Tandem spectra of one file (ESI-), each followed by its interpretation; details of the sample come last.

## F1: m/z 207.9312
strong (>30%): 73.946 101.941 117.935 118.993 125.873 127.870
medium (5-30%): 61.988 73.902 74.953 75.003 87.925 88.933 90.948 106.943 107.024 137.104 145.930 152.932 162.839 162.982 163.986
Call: Likely inorganic or metal-containing ion. Estimated probability 0.80. RT = 13.9 min Energy setting: 35.

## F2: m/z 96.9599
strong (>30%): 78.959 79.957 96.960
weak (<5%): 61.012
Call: Likely inorganic or metal-containing ion. This scan alone may not settle the call. Estimated probability 0.78. RT = 13.9 min Energy setting: 35.

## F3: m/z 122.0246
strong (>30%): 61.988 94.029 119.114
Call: Best ion formula, uncertain: C6H4NO2-. This scan alone may not settle the call. Some main peaks are unassigned, so the spectrum may be mixed. RT = 13.9 min Energy setting: 35.

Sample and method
Species: Vibrio cholerae
Acquired on: Thermo Fusion Orbitrap
Method: rp neg
Material: bacterial cells
Strain: N16961 background
This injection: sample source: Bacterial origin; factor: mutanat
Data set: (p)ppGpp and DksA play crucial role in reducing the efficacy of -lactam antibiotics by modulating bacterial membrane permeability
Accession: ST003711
